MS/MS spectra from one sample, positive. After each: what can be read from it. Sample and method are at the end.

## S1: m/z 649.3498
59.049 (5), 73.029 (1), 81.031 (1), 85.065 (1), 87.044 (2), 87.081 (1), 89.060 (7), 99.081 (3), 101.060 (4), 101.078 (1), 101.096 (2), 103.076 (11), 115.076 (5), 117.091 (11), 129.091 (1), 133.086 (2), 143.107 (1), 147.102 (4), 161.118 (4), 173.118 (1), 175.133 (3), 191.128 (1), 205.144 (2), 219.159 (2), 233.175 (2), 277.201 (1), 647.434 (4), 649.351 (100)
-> Small ions: 173.118 C9H17O3+, 161.118 C8H17O3+, 147.102 C7H15O3+, 143.107 C8H15O2+, 133.086 C6H13O3+, 129.091 C7H13O2+, 117.091 C6H13O2+, 115.076 C6H11O2+, 103.076 C5H11O2+, 101.096 C6H13O+, 101.060 C5H9O2+, 99.081 C6H11O+, 89.060 C4H9O2+, 87.081 C5H11O+, 87.044 C4H7O2+, 85.065 C5H9O+, 73.029 C3H5O2+, 59.049 C3H7O+. Often a marker: 133.086 (polyethylene glycol unit), 89.060 (polyethylene glycol unit); isomers are possible. tR 27.9 min.

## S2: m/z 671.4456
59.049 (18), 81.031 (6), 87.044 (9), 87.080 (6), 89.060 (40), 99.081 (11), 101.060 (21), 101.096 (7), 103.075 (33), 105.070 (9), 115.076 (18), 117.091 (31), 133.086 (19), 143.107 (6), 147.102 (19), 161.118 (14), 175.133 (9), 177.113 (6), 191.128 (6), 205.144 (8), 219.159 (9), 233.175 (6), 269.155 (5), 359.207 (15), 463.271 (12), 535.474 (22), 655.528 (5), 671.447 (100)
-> Ranked ion formulas (unconfirmed): C35H63N2O10+ 0.17. Small ions: 161.118 C8H17O3+, 147.102 C7H15O3+, 143.107 C8H15O2+, 133.086 C6H13O3+, 117.091 C6H13O2+, 115.076 C6H11O2+, 105.070 C8H9+, 103.075 C5H11O2+, 101.096 C6H13O+, 101.060 C5H9O2+, 99.081 C6H11O+, 89.060 C4H9O2+, 87.080 C5H11O+, 87.044 C4H7O2+, 59.049 C3H7O+. Often a marker: 133.086 (polyethylene glycol unit), 89.060 (polyethylene glycol unit); isomers are possible. tR 27.8 min.

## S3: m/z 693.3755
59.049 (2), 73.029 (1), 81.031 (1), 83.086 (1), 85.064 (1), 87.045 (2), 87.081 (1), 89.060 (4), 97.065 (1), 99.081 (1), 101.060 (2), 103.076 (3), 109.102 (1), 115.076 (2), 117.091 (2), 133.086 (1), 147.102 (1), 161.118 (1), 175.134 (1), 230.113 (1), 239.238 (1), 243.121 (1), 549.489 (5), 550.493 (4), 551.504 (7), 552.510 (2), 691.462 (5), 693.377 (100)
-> Small ions: 161.118 C8H17O3+, 147.102 C7H15O3+, 133.086 C6H13O3+, 117.091 C6H13O2+, 115.076 C6H11O2+, 109.102 C8H13+, 103.076 C5H11O2+, 101.060 C5H9O2+, 99.081 C6H11O+, 97.065 C6H9O+, 89.060 C4H9O2+, 87.081 C5H11O+, 87.045 C4H7O2+, 83.086 C6H11+, 73.029 C3H5O2+, 59.049 C3H7O+. Often a marker: 133.086 (polyethylene glycol unit), 89.060 (polyethylene glycol unit); isomers are possible. tR 27.8 min.

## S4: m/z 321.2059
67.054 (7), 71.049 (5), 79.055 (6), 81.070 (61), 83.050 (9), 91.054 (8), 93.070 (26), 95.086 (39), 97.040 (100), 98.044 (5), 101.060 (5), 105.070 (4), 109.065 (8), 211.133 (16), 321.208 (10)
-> Ion formula C19H29O4+; adduct and structure open. (p = 1.00). tR 28.0 min.
Annotated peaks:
- 321.208 = C19H29O4+ (precursor)
- 211.133 = C12H19O3+ (loss of C7H10O)
- 109.065 = C7H9O+
- 105.070 = C8H9+
- 101.060 = C5H9O2+
- 95.086 = C7H11+
- 93.070 = C7H9+
- 91.054 = C7H7+
- 83.050 = C5H7O+
- 81.070 = C6H9+
- 79.055 = C6H7+
- 71.049 = C4H7O+
- 67.054 = C5H7+

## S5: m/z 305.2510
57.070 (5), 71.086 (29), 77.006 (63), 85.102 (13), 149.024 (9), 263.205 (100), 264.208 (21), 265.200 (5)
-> Likely formula C17H36O2S ([M+H]+, ion C17H37O2S+). (p = 0.73). tR 28.1 min.
Ranked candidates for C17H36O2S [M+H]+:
- CCCCCCCCCCCCS(=O)CCOC(C)C (in silico): 0.16
- none of these: 0.84
Annotated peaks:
- 263.205 = C14H31O2S+ (loss of C3H6)
- 85.102 = C6H13+
- 77.006 = C2H5OS+
- 71.086 = C5H11+
- 57.070 = C4H9+

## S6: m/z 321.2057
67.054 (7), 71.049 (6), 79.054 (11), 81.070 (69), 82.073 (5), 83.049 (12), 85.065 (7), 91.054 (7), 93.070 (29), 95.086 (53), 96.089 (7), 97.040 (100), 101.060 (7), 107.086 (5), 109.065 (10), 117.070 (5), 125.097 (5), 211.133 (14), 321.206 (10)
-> Ion formula C19H29O4+; adduct and structure open. (p = 1.00). tR 28.0 min.
Annotated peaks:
- 321.206 = C19H29O4+ (precursor)
- 211.133 = C12H19O3+ (loss of C7H10O)
- 125.097 = C8H13O+ (loss of C11H16O3)
- 117.070 = C9H9+
- 109.065 = C7H9O+
- 107.086 = C8H11+
- 101.060 = C5H9O2+
- 95.086 = C7H11+
- 93.070 = C7H9+
- 91.054 = C7H7+
- 85.065 = C5H9O+
- 83.049 = C5H7O+
- 81.070 = C6H9+
- 79.054 = C6H7+
- 71.049 = C4H7O+
- 67.054 = C5H7+

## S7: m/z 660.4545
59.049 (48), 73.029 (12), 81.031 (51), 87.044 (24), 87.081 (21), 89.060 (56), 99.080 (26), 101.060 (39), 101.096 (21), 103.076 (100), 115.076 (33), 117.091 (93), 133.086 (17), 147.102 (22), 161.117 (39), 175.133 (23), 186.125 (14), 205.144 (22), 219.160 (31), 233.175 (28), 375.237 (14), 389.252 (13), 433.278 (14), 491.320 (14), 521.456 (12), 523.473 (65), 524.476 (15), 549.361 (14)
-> Small ions: 161.117 C8H17O3+, 147.102 C7H15O3+, 133.086 C6H13O3+, 117.091 C6H13O2+, 115.076 C6H11O2+, 103.076 C5H11O2+, 101.096 C6H13O+, 101.060 C5H9O2+, 99.080 C6H11O+, 89.060 C4H9O2+, 87.081 C5H11O+, 87.044 C4H7O2+, 73.029 C3H5O2+, 59.049 C3H7O+. Often a marker: 133.086 (polyethylene glycol unit), 89.060 (polyethylene glycol unit); isomers are possible. tR 27.8 min.

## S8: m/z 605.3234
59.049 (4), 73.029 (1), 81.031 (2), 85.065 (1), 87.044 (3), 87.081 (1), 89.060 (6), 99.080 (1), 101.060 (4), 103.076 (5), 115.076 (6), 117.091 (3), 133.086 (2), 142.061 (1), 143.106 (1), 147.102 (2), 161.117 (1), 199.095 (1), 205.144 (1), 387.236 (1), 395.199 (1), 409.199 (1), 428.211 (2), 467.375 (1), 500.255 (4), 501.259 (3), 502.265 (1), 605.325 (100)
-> Small ions: 147.102 C7H15O3+, 142.061 C5H8N3O2+, 133.086 C6H13O3+, 117.091 C6H13O2+, 115.076 C6H11O2+, 103.076 C5H11O2+, 101.060 C5H9O2+, 89.060 C4H9O2+, 87.081 C5H11O+, 87.044 C4H7O2+, 85.065 C5H9O+, 73.029 C3H5O2+, 59.049 C3H7O+. Often a marker: 133.086 (polyethylene glycol unit), 89.060 (polyethylene glycol unit); isomers are possible. tR 27.8 min.

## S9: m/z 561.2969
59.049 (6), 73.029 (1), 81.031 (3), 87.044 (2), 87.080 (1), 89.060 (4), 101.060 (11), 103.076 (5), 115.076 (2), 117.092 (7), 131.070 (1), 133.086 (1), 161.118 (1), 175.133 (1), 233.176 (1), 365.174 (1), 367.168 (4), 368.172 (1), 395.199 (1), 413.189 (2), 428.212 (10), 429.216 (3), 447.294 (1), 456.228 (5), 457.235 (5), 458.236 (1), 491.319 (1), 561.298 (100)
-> Small ions: 161.118 C8H17O3+, 133.086 C6H13O3+, 117.092 C6H13O2+, 115.076 C6H11O2+, 103.076 C5H11O2+, 101.060 C5H9O2+, 89.060 C4H9O2+, 87.080 C5H11O+, 87.044 C4H7O2+, 73.029 C3H5O2+, 59.049 C3H7O+. Often a marker: 89.060 (polyethylene glycol unit); isomers are possible. tR 28.0 min.

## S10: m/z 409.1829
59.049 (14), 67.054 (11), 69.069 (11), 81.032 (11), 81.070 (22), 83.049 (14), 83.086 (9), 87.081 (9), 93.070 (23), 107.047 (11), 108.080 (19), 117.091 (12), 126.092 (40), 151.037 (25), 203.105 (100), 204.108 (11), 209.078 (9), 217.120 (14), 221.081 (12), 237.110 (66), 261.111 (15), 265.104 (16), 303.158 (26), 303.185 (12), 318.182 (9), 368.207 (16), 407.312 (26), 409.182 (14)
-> Ion formula probably C19H30NaO8+. The call may need more than this one scan. (p = 0.56). tR 28.0 min.
Annotated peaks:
- 409.182 = C19H30NaO8+ (precursor)
- 303.158 = C16H24NaO4+ (loss of C3H6O4)
- 265.104 = C12H18NaO5+ (loss of C7H12O3)
- 261.111 = C13H18NaO4+ (loss of C6H12O4)
- 237.110 = C11H18NaO4+ (loss of C8H12O4)
- 221.081 = C12H13O4+ (loss of C7H17NaO4)
- 217.120 = C12H18NaO2+ (loss of C7H12O6)
- 209.078 = C9H14NaO4+
- 203.105 = C11H16NaO2+
- 151.037 = C6H8NaO3+
- 117.091 = C6H13O2+
- 107.047 = C5H8NaO+
- 93.070 = C7H9+
- 87.081 = C5H11O+
- 83.086 = C6H11+
- 83.049 = C5H7O+
- 81.070 = C6H9+
- 69.069 = C5H9+
- 67.054 = C5H7+
- 59.049 = C3H7O+

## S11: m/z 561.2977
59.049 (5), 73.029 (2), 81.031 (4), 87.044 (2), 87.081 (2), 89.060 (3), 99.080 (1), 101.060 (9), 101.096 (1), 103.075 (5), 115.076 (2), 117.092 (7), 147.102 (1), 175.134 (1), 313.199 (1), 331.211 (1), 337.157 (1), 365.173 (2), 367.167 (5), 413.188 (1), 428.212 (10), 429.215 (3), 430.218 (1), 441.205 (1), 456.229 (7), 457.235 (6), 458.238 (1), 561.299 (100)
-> Small ions: 147.102 C7H15O3+, 117.092 C6H13O2+, 115.076 C6H11O2+, 103.075 C5H11O2+, 101.096 C6H13O+, 101.060 C5H9O2+, 99.080 C6H11O+, 89.060 C4H9O2+, 87.081 C5H11O+, 87.044 C4H7O2+, 73.029 C3H5O2+, 59.049 C3H7O+. Often a marker: 89.060 (polyethylene glycol unit); isomers are possible. tR 28.1 min.

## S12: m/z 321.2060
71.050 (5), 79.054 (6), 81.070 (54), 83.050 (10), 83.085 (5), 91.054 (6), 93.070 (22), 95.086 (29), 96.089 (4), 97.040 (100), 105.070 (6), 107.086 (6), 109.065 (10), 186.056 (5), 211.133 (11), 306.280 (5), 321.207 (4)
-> Ion formula C19H29O4+; adduct and structure open. (p = 1.00). tR 28.1 min.
Annotated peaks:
- 321.207 = C19H29O4+ (precursor)
- 211.133 = C12H19O3+ (loss of C7H10O)
- 109.065 = C7H9O+
- 107.086 = C8H11+
- 105.070 = C8H9+
- 95.086 = C7H11+
- 93.070 = C7H9+
- 91.054 = C7H7+
- 83.085 = C6H11+
- 83.050 = C5H7O+
- 81.070 = C6H9+
- 79.054 = C6H7+
- 71.050 = C4H7O+

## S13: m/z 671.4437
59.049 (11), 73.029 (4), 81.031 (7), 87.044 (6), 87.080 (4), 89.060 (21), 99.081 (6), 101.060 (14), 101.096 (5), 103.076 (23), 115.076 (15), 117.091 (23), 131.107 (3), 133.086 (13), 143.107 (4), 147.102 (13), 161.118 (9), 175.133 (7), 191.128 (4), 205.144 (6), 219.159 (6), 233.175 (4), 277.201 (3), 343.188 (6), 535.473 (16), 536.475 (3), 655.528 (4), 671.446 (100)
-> Small ions: 161.118 C8H17O3+, 147.102 C7H15O3+, 143.107 C8H15O2+, 133.086 C6H13O3+, 131.107 C7H15O2+, 117.091 C6H13O2+, 115.076 C6H11O2+, 103.076 C5H11O2+, 101.096 C6H13O+, 101.060 C5H9O2+, 99.081 C6H11O+, 89.060 C4H9O2+, 87.080 C5H11O+, 87.044 C4H7O2+, 73.029 C3H5O2+, 59.049 C3H7O+. Often a marker: 133.086 (polyethylene glycol unit), 89.060 (polyethylene glycol unit); isomers are possible. tR 27.9 min.

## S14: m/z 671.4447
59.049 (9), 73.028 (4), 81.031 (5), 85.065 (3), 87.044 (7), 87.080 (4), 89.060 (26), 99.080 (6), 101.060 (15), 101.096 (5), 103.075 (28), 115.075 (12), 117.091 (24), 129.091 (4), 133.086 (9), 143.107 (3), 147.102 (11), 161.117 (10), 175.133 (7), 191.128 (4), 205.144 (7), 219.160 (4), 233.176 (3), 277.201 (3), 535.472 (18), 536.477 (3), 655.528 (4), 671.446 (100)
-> Ranked ion formulas (unconfirmed): C35H63N2O10+ 0.08. Small ions: 161.117 C8H17O3+, 147.102 C7H15O3+, 143.107 C8H15O2+, 133.086 C6H13O3+, 129.091 C7H13O2+, 117.091 C6H13O2+, 115.075 C6H11O2+, 103.075 C5H11O2+, 101.096 C6H13O+, 101.060 C5H9O2+, 99.080 C6H11O+, 89.060 C4H9O2+, 87.080 C5H11O+, 87.044 C4H7O2+, 85.065 C5H9O+, 73.028 C3H5O2+, 59.049 C3H7O+. Often a marker: 133.086 (polyethylene glycol unit), 89.060 (polyethylene glycol unit); isomers are possible. tR 27.9 min.

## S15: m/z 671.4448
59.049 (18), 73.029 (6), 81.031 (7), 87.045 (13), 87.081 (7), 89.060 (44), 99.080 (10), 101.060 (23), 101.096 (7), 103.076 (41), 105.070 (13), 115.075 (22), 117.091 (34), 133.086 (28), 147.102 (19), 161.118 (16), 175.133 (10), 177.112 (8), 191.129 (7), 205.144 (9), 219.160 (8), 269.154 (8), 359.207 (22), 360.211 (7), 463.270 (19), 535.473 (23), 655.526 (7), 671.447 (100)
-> Ranked ion formulas (unconfirmed): C35H63N2O10+ 0.13. Small ions: 161.118 C8H17O3+, 147.102 C7H15O3+, 133.086 C6H13O3+, 117.091 C6H13O2+, 115.075 C6H11O2+, 105.070 C8H9+, 103.076 C5H11O2+, 101.096 C6H13O+, 101.060 C5H9O2+, 99.080 C6H11O+, 89.060 C4H9O2+, 87.081 C5H11O+, 87.045 C4H7O2+, 73.029 C3H5O2+, 59.049 C3H7O+. Often a marker: 133.086 (polyethylene glycol unit), 89.060 (polyethylene glycol unit); isomers are possible. tR 27.8 min.

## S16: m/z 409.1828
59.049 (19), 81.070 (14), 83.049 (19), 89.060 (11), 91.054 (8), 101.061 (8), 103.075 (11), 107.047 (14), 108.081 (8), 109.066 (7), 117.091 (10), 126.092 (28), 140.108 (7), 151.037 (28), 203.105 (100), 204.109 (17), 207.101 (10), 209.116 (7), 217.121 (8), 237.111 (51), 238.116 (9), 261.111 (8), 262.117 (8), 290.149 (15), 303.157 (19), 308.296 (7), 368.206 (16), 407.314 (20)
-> Small ions: 126.092 C7H12NO+, 117.091 C6H13O2+, 108.081 C7H10N+, 91.054 C7H7+, 89.060 C4H9O2+, 81.070 C6H9+, 59.049 C3H7O+. tR 28.0 min.

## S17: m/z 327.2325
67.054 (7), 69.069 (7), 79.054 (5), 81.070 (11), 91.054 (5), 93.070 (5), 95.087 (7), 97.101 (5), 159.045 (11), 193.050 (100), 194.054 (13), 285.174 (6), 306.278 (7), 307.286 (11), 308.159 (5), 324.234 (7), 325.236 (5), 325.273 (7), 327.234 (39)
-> Ion formula probably C17H36NaO2S+. This ion alone may not settle the call. Much of the strong signal is not assigned to this ion. tR 28.1 min.

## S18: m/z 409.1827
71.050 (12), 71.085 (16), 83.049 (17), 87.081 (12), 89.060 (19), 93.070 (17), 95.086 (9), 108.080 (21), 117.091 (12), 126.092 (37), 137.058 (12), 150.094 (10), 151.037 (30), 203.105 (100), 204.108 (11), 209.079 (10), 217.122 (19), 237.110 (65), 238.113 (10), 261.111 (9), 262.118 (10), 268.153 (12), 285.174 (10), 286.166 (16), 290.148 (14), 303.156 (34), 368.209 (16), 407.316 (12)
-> Small ions: 126.092 C7H12NO+, 117.091 C6H13O2+, 95.086 C7H11+, 93.070 C7H9+, 89.060 C4H9O2+, 87.081 C5H11O+, 83.049 C5H7O+, 71.085 C5H11+, 71.050 C4H7O+. Often a marker: 89.060 (polyethylene glycol unit); isomers are possible. tR 28.0 min.

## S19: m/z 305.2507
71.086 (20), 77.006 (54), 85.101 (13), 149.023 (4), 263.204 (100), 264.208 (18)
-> Likely formula C17H36O2S ([M+H]+, ion C17H37O2S+). (p = 0.73). tR 28.1 min.
Ranked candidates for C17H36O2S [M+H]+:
- CCCCCCCCCCCCS(=O)CCOC(C)C (in silico): 0.16
- none of these: 0.84
Annotated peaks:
- 263.204 = C14H31O2S+ (loss of C3H6)
- 85.101 = C6H13+
- 77.006 = C2H5OS+
- 71.086 = C5H11+

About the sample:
Organism: Streptomyces
Mass spectrometer: maXis
Study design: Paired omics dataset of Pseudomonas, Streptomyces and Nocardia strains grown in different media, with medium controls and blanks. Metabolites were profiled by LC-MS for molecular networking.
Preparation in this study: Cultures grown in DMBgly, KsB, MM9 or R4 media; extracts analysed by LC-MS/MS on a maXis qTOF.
Medium: R4
Strain: SW4
Title: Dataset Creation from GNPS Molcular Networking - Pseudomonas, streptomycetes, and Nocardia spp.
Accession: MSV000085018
